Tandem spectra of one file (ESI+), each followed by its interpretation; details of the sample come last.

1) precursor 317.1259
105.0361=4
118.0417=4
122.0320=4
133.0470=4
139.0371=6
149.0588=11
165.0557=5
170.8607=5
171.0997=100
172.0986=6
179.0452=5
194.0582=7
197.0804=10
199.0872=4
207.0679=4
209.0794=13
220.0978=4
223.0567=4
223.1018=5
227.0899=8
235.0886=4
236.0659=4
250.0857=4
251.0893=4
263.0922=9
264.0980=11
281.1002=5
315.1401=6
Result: Tentative composition C14H21O8+. A better scan would help confirm this. (p = 0.52). Retention time: 2.2 min.
Annotated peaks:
133.0470 C5H9O4+ (loss of C9H12O4)
139.0371 C7H7O3+ (loss of C7H14O5)
149.0588 C9H9O2+ (loss of C5H12O6)
165.0557 C9H9O3+ (loss of C5H12O5)
171.0997 C9H15O3+ (loss of C5H6O5)
197.0804 C10H13O4+ (loss of C4H8O4)
209.0794 C11H13O4+ (loss of C3H8O4)
223.0567 C11H11O5+ (loss of C3H10O3)
227.0899 C11H15O5+ (loss of C3H6O3)
251.0893 C13H15O5+ (loss of CH6O3)
263.0922 C14H15O5+ (loss of 3 H2O)
281.1002 C14H17O6+ (loss of 2 H2O)

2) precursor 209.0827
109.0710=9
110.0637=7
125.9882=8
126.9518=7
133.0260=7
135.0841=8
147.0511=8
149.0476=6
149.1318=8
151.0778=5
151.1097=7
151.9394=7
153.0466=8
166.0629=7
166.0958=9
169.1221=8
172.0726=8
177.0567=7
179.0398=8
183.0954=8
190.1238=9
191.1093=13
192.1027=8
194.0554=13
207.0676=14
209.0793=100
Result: Tentative composition C11H13O4+. A better scan would help confirm this. Retention time: 2.2 min.

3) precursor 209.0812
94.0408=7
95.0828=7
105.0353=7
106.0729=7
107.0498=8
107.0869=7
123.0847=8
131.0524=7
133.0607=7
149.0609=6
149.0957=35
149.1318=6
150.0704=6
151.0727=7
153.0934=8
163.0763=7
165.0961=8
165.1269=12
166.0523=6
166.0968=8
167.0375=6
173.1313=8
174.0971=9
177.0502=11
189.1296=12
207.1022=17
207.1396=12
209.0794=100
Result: Tentative composition C11H13O4+. Retention time: 2.4 min.

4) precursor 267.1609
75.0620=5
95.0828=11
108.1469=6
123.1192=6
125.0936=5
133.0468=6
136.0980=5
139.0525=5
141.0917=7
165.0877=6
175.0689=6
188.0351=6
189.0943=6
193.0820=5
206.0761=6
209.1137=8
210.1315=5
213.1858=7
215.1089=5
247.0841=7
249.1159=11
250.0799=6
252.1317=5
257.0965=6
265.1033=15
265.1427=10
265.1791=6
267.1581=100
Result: Tentative composition C15H23O4+. A better scan would help confirm this. Retention time: 2.5 min.

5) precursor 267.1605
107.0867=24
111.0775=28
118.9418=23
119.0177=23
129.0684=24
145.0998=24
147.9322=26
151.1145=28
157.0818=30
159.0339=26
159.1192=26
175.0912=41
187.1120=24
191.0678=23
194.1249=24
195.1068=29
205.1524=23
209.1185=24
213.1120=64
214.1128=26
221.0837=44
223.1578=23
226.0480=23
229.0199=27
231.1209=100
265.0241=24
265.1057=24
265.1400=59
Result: Tentative composition C15H23O4+. A better scan would help confirm this. Retention time: 2.6 min.

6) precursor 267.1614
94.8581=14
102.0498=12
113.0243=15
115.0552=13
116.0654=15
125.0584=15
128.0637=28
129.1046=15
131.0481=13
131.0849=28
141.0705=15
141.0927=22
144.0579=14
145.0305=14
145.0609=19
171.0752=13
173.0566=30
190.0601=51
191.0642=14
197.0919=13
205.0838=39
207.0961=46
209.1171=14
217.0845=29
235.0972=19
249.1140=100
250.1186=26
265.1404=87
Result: Tentative composition C15H23O4+. A better scan would help confirm this. Retention time: 2.6 min.

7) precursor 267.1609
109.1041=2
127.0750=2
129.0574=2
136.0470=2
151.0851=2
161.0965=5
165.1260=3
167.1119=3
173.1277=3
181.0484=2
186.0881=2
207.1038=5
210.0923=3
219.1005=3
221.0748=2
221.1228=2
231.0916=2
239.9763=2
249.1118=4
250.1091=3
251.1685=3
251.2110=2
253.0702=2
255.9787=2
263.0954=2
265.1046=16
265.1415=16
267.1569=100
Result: Tentative composition C15H23O4+. A better scan would help confirm this. Retention time: 2.7 min.

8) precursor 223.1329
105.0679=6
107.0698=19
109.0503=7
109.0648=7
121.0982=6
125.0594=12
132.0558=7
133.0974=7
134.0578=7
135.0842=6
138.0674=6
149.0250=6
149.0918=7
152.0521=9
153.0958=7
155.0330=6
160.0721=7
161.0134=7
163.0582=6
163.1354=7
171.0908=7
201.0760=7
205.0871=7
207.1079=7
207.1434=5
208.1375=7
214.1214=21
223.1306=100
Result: Tentative composition C13H19O3+. This spectrum alone may not be enough to confirm it. Retention time: 2.9 min.

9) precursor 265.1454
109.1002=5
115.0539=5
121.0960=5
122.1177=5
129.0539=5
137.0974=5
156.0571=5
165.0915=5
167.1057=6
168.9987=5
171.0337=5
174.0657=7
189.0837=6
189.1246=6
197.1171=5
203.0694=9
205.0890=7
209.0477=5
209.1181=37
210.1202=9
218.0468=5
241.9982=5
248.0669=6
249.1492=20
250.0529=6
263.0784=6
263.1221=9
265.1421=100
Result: Tentative composition C15H21O4+. A better scan would help confirm this. Retention time: 3.1 min.

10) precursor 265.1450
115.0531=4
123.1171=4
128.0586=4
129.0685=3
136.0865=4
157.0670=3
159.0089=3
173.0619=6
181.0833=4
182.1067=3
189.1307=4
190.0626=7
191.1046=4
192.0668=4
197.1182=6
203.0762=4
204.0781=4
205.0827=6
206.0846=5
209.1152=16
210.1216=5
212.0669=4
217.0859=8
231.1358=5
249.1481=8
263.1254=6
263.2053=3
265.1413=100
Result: Tentative composition C15H21O4+. (p = 0.68). Retention time: 3.1 min.
Annotated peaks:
115.0531 C9H7+ (loss of C6H14O4)
123.1171 C9H15+ (loss of C6H6O4)
129.0685 C10H9+ (loss of C5H12O4)
181.0833 C10H13O3+ (loss of C5H8O)
191.1046 C12H15O2+ (loss of C3H6O2)
197.1182 C11H17O3+ (loss of C4H4O)
205.0827 C12H13O3+ (loss of C3H8O)
209.1152 C12H17O3+ (loss of C3H4O)
217.0859 C13H13O3+ (loss of C2H8O)
265.1413 precursor

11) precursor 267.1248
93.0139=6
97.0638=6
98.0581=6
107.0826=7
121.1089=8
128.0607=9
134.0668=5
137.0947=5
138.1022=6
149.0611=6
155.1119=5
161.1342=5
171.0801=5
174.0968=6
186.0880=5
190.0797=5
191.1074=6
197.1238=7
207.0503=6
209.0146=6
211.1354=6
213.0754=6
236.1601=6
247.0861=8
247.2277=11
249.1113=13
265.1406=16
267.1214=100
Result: Tentative composition C14H19O5+. A better scan would help confirm this. Retention time: 3.3 min.

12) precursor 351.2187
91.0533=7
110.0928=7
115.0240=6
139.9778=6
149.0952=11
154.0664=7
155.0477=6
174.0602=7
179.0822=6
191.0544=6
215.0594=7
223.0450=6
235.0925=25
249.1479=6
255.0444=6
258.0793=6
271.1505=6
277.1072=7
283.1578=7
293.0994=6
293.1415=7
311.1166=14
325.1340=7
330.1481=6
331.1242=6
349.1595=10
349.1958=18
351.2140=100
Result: Tentative composition C20H31O5+. A better scan would help confirm this. Retention time: 3.4 min.

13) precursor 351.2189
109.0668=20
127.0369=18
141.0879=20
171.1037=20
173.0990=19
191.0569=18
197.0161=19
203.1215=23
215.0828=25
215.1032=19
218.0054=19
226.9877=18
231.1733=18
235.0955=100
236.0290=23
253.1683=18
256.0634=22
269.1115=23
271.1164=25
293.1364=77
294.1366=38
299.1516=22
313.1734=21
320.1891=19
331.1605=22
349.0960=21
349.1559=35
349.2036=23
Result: Tentative composition C20H31O5+. A better scan would help confirm this. Retention time: 3.4 min.

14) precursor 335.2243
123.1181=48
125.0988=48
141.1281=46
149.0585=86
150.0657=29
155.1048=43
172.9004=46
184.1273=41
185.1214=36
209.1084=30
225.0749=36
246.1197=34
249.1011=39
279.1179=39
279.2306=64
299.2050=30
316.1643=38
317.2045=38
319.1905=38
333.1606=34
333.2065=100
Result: Tentative composition C20H31O4+. A better scan would help confirm this. Retention time: 4.8 min.

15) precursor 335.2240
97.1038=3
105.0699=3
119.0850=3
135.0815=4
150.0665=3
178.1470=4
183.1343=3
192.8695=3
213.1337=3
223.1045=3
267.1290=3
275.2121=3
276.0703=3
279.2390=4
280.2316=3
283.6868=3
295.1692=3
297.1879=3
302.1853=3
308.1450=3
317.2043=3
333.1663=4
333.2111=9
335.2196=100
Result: Tentative composition C20H31O4+. A better scan would help confirm this. Retention time: 4.8 min.

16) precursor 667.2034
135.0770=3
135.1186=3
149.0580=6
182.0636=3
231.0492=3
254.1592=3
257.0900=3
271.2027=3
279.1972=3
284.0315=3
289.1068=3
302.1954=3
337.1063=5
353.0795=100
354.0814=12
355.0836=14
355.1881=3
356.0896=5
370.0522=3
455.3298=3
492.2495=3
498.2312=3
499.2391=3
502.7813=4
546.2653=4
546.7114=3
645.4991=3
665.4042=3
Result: Tentative composition C32H36NaO14+. A better scan would help confirm this. (p = 0.75). Retention time: 5.4 min.

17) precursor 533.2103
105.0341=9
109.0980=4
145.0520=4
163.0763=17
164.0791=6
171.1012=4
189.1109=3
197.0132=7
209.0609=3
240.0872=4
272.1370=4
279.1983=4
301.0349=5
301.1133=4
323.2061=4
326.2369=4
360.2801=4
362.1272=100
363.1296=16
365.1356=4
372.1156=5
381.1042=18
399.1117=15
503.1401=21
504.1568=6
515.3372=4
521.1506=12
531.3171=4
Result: [M+H]+ of C26H25FN8O4, probably C#CCN(Cc1cc2c(=O)[nH]c(C)nc2cc1C)c1ccc(C(=O)NC(CCc2nn[nH]n2)C(=O)O)c(F)c1. (p = 0.76). Retention time: 6.1 min.
Candidates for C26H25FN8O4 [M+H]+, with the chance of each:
C#CCN(Cc1cc2c(=O)[nH]c(C)nc2cc1C)c1ccc(C(=O)NC(CCc2nn[nH]n2)C(=O)O)c(F)c1 (76%)
not listed (24%)

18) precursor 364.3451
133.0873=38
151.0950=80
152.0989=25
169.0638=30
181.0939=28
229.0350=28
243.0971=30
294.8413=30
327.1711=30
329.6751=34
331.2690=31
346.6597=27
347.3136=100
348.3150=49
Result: Tentative composition C20H46NO4+. A better scan would help confirm this. Some main peaks are unassigned, so the spectrum may be mixed. Retention time: 7.4 min.

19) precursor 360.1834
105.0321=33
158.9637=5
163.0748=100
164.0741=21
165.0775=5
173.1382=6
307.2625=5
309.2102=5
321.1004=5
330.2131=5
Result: Likely Di(propylene glycol) dibenzoate, CC(COCC(C)OC(=O)c1ccccc1)OC(=O)c1ccccc1 or a close isomer (C20H22O5, [M+NH4]+). (p = 0.81). Retention time: 8.8 min.
Annotated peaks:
105.0321 C7H5O+
163.0748 C10H11O2+ (loss of C10H15NO3)
Candidates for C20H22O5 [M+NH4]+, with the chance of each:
Di(propylene glycol) dibenzoate, CC(COCC(C)OC(=O)c1ccccc1)OC(=O)c1ccccc1 (34%)
2-(2-benzoyloxypropoxy)propyl benzoate, CC(COC(=O)c1ccccc1)OCC(C)OC(=O)c1ccccc1 (14%)
2-(1-benzoyloxypropan-2-yloxy)propyl benzoate, CC(COC(=O)c1ccccc1)OC(C)COC(=O)c1ccccc1 (6%)
3-(3-benzoyloxypropoxy)propyl benzoate, O=C(OCCCOCCCOC(=O)c1ccccc1)c1ccccc1 (4%)
not listed (42%)

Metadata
Organism: Homo sapiens
Instrument: maXis
This injection: material: skin swab
Data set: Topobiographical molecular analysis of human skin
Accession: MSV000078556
